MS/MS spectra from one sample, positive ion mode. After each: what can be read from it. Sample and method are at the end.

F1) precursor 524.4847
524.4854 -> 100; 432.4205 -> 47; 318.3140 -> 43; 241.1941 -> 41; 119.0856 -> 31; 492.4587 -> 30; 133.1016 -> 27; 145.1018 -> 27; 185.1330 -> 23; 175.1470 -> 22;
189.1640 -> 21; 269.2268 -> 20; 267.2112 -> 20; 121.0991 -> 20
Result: Mass differences fit CH4O to 492.4587. Small ions: 145.1018 C11H13+, 133.1016 C10H13+, 119.0856 C9H11+. Ranked ion formulas (unconfirmed): C36H62NO+ 0.34. Eluted at 12.2 min.

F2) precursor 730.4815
671.4066 -> 100 <C37H61NaO7P+>; 730.4813 -> 45 <C40H70NNaO7P+ precursor>; 104.1075 -> 42 <C5H14NO+>; 672.4112 -> 39; 146.9822 -> 14 <C2H5NaO4P+>; 525.4351 -> 9; 184.0749 -> 5; 117.0167 -> 4 <C2H6NaO4+>; 673.4087 -> 4; 674.4143 -> 4
Result: A weak lead: LPC 32:6, C40H70NO7P, [M+Na]+. Confidence 0.52. Eluted at 9.3 min.

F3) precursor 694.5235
694.5248 -> 100 <C38H73NNaO8+ precursor>; 638.4528 -> 5; 514.4617 -> 5 <C32H61NNaO2+>; 146.9798 -> 2 <C3HNO6+•>; 260.2374 -> 1 <C18H30N+>; 515.4599 -> 1; 639.4564 -> 1; 184.0755 -> 1
Result: Composition C38H73NNaO8+; not identified further. Confidence 0.95. Eluted at 9.9 min.

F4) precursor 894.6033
184.0735 -> 100; 623.5047 -> 38; 624.5078 -> 16; 894.6049 -> 13 <C53H85NO8P+ precursor>; 185.0744 -> 7; 717.4834 -> 5 <C42H70O7P+>
Result: Tentative composition C53H85NO8P+. Another ion of the same compound would help confirm this. Confidence 0.77. Eluted at 10.4 min.

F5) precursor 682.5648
264.2695 -> 100 <C18H34N+>; 265.2706 -> 20; 682.5639 -> 16 <C40H76NO7+ precursor>; 252.2703 -> 14; 282.2763 -> 11; 502.4981 -> 9 <C34H64NO+>; 520.5025 -> 6; 184.0751 -> 5; 253.2737 -> 4
Result: Likely the lipid HexCer 34:1;O2 (C40H77NO8, [M+H-H2O]+). Confidence 0.79. Eluted at 10.5 min.

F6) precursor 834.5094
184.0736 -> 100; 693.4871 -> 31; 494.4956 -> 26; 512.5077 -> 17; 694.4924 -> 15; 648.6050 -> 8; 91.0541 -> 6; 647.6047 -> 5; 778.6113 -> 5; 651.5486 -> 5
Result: Mass differences fit C2H8NO4P to 693.4871. Small ions: 91.0541 C7H7+. Eluted at 9.7 min.

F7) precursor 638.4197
497.4008 -> 100 <C33H53O3+>; 498.4019 -> 50; 466.4055 -> 26 <C32H52NO+>; 467.4073 -> 16 <C29H55O4+>; 638.4263 -> 12; 173.0225 -> 11; 216.0626 -> 10 <C5H15NO6P+>; 145.1026 -> 9; 620.4102 -> 9 <C35H59NO6P+>; 119.0871 -> 9;
499.4071 -> 9; 131.0825 -> 8; 171.1162 -> 8 <C13H15+>; 91.0564 -> 8
Result: A weak lead: LPE 30:6, C35H60NO7P, [M+H]+. Confidence 0.70. Eluted at 8.6 min.

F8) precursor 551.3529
367.3210 -> 100 <C23H43O3+>; 551.3555 -> 91 <C29H52NaO8+ precursor>; 184.0729 -> 26; 368.3243 -> 21; 489.2857 -> 15; 155.0114 -> 13; 173.0223 -> 12; 380.3179 -> 10; 293.2831 -> 10; 104.1093 -> 7;
106.0512 -> 5; 490.2962 -> 5; 488.2796 -> 5; 98.9865 -> 5
Result: Tentative composition C29H52NaO8+. A better scan would help confirm this. Confidence 0.74. Eluted at 7.6 min.
Possible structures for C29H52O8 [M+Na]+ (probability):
- CCCCCCC(C)(C)c1ccc(OCCOCCOCCOCCOCCOCCOCCO)cc1: 0.26
- something else: 0.74

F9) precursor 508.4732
262.2532 -> 100 <C18H32N+>; 263.2580 -> 26; 280.2642 -> 11 <C18H34NO+>; 250.2534 -> 11 <C17H32N+>
Result: A weak lead: Cer 32:2;O2, C32H61NO3, [M+H]+. Confidence 0.61. Eluted at 10.4 min.

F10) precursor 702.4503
643.3751 -> 100 <C35H57NaO7P+>; 702.4466 -> 54 <C38H66NNaO7P+ precursor>; 644.3781 -> 39; 104.1079 -> 34 <C5H14NO+>; 146.9822 -> 18 <C2H5NaO4P+>; 184.0750 -> 9; 645.3788 -> 8; 699.9427 -> 4
Result: A weak lead: LPC 30:6, C38H66NO7P, [M+Na]+. Another ion of the same compound would help confirm this. Confidence 0.66. Eluted at 8.7 min.

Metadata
Source given for the study: food metagenome
Acquired on: maXis
Study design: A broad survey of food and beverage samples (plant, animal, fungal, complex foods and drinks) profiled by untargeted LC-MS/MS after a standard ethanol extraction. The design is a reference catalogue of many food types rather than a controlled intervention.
Setting: solid material, frozen
Method: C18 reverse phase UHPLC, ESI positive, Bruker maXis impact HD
Material: Smelt_raw
Extract: ethanol-water (19:1)
Project: GFOP - Food - Beverage - Data set 1
Keywords: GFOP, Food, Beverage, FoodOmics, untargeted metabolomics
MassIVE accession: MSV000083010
